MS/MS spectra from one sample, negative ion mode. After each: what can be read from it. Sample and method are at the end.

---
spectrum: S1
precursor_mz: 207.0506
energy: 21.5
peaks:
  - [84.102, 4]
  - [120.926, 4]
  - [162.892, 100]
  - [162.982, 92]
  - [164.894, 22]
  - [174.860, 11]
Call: Likely inorganic or metal-containing ion. (p = 0.80) The spectrum may be mixed. Retention 2382 s.

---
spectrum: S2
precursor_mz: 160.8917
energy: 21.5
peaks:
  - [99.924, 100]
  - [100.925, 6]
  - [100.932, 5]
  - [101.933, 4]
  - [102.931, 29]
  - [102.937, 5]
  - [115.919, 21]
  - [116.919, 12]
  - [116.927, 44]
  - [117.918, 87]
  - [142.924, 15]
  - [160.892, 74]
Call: Likely inorganic or metal-containing ion. (p = 0.80) The spectrum may be mixed. Retention 2383 s.

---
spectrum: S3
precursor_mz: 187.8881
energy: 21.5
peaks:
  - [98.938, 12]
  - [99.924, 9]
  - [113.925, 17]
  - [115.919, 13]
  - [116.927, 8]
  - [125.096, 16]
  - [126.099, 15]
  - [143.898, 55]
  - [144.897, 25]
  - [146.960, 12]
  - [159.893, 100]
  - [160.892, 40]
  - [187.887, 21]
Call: Likely inorganic or metal-containing ion. (p = 0.80) The spectrum may be mixed. Retention 2383 s.

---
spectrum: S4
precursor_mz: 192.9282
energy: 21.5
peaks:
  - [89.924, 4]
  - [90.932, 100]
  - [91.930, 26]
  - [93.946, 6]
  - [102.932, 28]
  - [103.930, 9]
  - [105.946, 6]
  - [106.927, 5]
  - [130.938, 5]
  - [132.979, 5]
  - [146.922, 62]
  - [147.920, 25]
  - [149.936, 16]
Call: Likely inorganic or metal-containing ion. (p = 0.80). Retention 2384 s.

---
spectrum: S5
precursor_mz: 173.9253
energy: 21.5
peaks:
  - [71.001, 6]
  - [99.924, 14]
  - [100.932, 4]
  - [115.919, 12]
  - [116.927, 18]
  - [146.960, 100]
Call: Likely inorganic or metal-containing ion. (p = 0.80). Retention 2384 s.

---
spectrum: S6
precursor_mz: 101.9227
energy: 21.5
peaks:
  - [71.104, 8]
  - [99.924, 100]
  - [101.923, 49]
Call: Likely inorganic or metal-containing ion. A better scan would help confirm this. (p = 0.78) The spectrum may be mixed. Retention 2384 s.

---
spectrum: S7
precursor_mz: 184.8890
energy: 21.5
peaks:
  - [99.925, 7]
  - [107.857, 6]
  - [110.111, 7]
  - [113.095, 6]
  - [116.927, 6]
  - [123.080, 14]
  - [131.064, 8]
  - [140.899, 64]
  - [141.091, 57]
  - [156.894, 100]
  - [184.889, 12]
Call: Precursor loses CO to 156.894, CO2 to 140.899. No confident formula. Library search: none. The spectrum may be mixed. Retention 2385 s.

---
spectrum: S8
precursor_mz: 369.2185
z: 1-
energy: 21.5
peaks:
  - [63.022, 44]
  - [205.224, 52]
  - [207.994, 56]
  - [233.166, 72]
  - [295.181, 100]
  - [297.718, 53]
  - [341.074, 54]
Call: Best ion formula, uncertain: C22H29N2O3-. A better scan would help confirm this. Much of the strong signal is not assigned to this ion. Retention 2386 s.

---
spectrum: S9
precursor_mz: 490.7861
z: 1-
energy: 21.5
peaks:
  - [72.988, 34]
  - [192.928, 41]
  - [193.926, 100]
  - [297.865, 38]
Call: Likely inorganic or metal-containing ion. (p = 0.65). Retention 2386 s.

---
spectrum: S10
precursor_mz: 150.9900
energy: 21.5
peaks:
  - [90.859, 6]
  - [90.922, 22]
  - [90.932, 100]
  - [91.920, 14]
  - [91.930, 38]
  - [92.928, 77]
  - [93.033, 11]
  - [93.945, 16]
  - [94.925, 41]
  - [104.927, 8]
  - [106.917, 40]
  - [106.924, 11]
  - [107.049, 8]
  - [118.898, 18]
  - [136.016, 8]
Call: Likely inorganic or metal-containing ion. (p = 0.80) The spectrum may be mixed. Retention 2387 s.

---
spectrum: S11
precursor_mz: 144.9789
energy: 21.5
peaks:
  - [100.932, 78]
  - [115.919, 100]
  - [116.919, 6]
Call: Likely inorganic or metal-containing ion. (p = 0.80) The spectrum may be mixed. Retention 2388 s.

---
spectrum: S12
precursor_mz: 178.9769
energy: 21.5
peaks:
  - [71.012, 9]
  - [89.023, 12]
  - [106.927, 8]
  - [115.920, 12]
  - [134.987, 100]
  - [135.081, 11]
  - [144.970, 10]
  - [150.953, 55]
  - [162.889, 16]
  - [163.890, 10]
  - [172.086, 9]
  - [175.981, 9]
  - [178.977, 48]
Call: Likely inorganic or metal-containing ion. (p = 0.80) The spectrum may be mixed. Retention 2388 s.

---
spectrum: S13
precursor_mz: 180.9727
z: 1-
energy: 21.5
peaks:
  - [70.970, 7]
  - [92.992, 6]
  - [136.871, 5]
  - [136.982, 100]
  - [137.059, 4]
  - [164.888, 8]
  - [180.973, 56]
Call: Likely inorganic or metal-containing ion. (p = 0.80). Retention 2388 s.

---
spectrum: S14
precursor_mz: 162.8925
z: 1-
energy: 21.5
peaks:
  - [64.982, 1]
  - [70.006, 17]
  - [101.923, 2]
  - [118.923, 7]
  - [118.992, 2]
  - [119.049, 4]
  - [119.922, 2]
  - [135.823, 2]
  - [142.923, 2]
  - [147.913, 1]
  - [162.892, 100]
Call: Likely inorganic or metal-containing ion. A better scan would help confirm this. (p = 0.78). Retention 2388 s.

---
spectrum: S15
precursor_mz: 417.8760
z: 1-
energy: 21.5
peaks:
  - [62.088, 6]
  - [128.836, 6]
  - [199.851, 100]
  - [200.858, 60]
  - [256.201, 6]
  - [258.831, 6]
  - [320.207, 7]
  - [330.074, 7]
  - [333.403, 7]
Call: Likely inorganic or metal-containing ion. (p = 0.65). Retention 2389 s.

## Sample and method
Species: Solanum lycopersicum
Instrument: Thermo Q Exactive Plus Orbitrap
Material: roots
Strain: Moneymaker
Treatment: hypoxia (48 h waterlogging)
Method: C30 reversed phase, negative mode
Extract: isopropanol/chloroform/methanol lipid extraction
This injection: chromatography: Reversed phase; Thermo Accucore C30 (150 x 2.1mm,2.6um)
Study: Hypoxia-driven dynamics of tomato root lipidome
